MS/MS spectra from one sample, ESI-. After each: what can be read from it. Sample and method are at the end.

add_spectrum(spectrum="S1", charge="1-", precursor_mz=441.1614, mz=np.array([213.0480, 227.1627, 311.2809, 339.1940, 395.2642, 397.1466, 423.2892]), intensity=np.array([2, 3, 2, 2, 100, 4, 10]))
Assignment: Ion formula probably C17H29O13-. This scan alone may not settle the call. Some main peaks are unassigned, so the spectrum may be mixed. RT 27.4 min. Collision energy 35.

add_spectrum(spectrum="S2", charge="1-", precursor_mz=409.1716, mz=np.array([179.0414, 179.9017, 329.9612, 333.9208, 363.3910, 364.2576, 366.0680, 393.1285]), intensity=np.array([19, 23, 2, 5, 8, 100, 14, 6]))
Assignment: Ion formula C17H29O11-; adduct and structure open. This scan alone may not settle the call. Some main peaks are unassigned, so the spectrum may be mixed. RT 27.9 min. Collision energy 35.

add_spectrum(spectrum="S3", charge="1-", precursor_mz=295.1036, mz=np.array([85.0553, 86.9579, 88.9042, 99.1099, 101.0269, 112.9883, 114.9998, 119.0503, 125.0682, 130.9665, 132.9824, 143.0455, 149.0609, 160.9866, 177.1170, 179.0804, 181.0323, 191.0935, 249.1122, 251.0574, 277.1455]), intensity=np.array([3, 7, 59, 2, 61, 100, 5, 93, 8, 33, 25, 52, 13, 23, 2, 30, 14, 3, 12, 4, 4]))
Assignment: Candidate ion formulas, none certain: C12H15N4O5- 0.09. RT 27.4 min. Collision energy 35.

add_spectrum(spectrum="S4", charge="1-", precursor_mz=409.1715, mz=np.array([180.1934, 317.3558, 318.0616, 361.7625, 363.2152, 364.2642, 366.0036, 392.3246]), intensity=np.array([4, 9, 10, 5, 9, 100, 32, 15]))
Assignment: Ion formula C17H29O11-; adduct and structure open. This scan alone may not settle the call. Some main peaks are unassigned, so the spectrum may be mixed. RT 28.0 min. Collision energy 35.

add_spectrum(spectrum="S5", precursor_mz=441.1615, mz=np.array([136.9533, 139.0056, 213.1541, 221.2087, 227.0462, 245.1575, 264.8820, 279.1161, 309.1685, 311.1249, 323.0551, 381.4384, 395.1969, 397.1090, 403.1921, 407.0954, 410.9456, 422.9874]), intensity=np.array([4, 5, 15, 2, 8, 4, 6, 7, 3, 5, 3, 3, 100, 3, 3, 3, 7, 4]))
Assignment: Ion formula probably C17H29O13-. Another ion of the same compound would help confirm this. Some main peaks are unassigned, so the spectrum may be mixed. RT 28.0 min. Collision energy 35.

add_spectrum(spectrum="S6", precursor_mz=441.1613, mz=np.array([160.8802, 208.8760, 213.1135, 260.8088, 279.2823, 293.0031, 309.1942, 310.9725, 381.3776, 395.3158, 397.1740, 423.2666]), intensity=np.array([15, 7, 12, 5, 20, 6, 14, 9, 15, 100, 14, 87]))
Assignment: Ion formula probably C17H29O13-. Another ion of the same compound would help confirm this. Some main peaks are unassigned, so the spectrum may be mixed. RT 27.9 min. Collision energy 35.

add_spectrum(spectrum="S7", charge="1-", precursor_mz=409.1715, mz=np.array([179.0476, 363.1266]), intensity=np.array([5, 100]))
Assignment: Ion formula C17H29O11-; adduct and structure open. This scan alone may not settle the call. RT 27.8 min. Collision energy 35.

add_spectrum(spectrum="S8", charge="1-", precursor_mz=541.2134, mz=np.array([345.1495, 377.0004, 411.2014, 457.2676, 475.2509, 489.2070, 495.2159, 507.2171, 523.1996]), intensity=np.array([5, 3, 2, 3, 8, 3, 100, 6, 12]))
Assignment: Ion formula probably C22H37O15-. This scan alone may not settle the call. RT 27.7 min. Collision energy 35.

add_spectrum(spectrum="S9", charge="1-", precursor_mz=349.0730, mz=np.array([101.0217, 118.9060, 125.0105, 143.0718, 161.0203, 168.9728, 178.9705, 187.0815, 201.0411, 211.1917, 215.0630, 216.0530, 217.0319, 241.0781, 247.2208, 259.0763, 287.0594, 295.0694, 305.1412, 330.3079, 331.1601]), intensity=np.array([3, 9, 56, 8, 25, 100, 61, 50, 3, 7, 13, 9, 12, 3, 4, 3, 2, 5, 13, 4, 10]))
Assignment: Mass differences fit C5H8O4 to 217.0319. RT 28.1 min. Collision energy 35.

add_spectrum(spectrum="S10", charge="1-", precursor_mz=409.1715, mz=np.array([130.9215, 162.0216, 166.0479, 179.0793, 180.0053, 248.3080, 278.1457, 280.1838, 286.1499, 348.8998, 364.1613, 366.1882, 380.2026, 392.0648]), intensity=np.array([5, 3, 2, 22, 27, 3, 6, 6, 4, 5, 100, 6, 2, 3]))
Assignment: Ion formula C17H29O11-; adduct and structure open. This scan alone may not settle the call. Some main peaks are unassigned, so the spectrum may be mixed. RT 28.0 min. Collision energy 35.

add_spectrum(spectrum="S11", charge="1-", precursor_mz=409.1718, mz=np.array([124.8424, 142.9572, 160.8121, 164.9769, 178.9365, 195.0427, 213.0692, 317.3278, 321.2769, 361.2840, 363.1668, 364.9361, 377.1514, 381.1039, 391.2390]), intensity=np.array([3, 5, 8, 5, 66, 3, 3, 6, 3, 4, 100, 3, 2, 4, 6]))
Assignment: Ion formula probably C17H29O11-. Confidence 0.81. RT 28.3 min. Collision energy 35.

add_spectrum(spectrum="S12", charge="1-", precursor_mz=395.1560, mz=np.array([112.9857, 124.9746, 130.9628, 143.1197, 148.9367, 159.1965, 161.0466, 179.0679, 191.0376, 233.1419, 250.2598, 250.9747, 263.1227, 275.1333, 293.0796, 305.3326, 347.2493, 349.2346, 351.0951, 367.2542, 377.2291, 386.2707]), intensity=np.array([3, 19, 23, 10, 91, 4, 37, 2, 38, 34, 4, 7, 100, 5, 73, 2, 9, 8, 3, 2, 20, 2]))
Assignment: Ion formula probably C16H27O11-. This scan alone may not settle the call. Some main peaks are unassigned, so the spectrum may be mixed. RT 28.0 min. Collision energy 35.

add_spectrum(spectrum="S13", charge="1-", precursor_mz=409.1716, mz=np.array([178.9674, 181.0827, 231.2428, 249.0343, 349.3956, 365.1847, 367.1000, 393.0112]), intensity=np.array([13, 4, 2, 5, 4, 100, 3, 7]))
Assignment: Ion formula probably C17H29O11-. This scan alone may not settle the call. RT 28.4 min. Collision energy 35.

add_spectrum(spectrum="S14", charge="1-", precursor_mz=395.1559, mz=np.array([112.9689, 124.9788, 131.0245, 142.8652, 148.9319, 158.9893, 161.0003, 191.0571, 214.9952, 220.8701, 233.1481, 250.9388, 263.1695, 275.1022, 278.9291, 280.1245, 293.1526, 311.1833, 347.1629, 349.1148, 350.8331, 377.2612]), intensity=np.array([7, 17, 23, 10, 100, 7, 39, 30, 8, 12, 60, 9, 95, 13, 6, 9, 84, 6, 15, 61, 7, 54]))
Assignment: Ion formula probably C16H27O11-. Another ion of the same compound would help confirm this. Some main peaks are unassigned, so the spectrum may be mixed. RT 27.4 min. Collision energy 35.

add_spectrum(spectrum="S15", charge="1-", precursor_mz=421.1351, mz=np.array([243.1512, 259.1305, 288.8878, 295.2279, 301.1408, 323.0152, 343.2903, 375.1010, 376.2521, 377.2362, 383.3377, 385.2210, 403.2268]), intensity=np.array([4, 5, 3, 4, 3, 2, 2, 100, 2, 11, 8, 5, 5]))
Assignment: Ion formula probably C17H25O12-. Another ion of the same compound would help confirm this. Some main peaks are unassigned, so the spectrum may be mixed. RT 27.4 min. Collision energy 35.

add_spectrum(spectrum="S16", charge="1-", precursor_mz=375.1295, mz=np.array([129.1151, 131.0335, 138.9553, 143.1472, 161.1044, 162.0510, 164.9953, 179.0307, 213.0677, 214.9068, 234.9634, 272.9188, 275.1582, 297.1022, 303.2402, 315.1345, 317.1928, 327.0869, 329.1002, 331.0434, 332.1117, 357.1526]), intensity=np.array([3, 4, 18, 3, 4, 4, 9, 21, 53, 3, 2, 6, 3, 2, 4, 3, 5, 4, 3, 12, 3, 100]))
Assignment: Ion formula probably C16H23O10-. This scan alone may not settle the call. Some main peaks are unassigned, so the spectrum may be mixed. RT 27.2 min. Collision energy 35.

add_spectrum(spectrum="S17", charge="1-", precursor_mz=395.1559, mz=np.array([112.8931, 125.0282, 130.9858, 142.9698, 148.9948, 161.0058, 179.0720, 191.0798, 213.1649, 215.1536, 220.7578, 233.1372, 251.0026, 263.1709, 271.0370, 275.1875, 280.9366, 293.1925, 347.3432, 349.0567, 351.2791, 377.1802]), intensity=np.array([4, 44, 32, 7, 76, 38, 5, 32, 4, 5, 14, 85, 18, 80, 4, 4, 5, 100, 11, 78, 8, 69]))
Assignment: Ion formula probably C16H27O11-. Another ion of the same compound would help confirm this. Some main peaks are unassigned, so the spectrum may be mixed. RT 27.5 min. Collision energy 35.

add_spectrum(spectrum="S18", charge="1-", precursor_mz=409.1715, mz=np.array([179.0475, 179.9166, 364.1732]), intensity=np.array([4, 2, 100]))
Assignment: Ion formula probably C17H29O11-. Confidence 0.64. RT 27.3 min. Collision energy 35.

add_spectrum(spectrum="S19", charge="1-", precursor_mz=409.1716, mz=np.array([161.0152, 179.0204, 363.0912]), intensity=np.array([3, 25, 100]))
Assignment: Ion formula C17H29O11-; adduct and structure open. This scan alone may not settle the call. Some main peaks are unassigned, so the spectrum may be mixed. RT 27.9 min. Collision energy 35.

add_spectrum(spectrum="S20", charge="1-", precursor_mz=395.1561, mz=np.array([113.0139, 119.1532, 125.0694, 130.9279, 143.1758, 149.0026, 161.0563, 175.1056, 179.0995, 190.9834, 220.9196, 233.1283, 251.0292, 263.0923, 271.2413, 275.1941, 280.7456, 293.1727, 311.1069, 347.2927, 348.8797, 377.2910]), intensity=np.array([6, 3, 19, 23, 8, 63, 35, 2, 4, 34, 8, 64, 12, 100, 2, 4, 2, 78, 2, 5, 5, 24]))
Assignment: Ion formula probably C16H27O11-. This scan alone may not settle the call. Some main peaks are unassigned, so the spectrum may be mixed. RT 27.9 min. Collision energy 35.

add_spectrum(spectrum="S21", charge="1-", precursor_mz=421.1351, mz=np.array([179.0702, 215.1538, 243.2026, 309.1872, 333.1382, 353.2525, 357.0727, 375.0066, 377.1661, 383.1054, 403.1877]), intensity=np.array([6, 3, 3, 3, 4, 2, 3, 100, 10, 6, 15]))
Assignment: Ion formula probably C17H25O12-. Another ion of the same compound would help confirm this. Some main peaks are unassigned, so the spectrum may be mixed. RT 27.3 min. Collision energy 35.

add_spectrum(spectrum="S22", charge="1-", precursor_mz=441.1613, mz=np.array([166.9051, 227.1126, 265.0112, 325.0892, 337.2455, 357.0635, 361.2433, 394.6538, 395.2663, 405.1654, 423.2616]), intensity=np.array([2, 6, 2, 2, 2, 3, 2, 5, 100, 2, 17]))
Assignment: Ion formula probably C17H29O13-. This scan alone may not settle the call. Some main peaks are unassigned, so the spectrum may be mixed. RT 27.3 min. Collision energy 35.

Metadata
Listed for the study as a whole: Petroselinum crispum, blank sample
Instrument: LTQ-FT (Thermo Fisher Scientific)
Run details: tissue: shoot; treatment: greenhouse grown, 15N labeled; cultivar: Paramount; organism: Petroselinum crispum
Project: LC-MS analysis of parsley
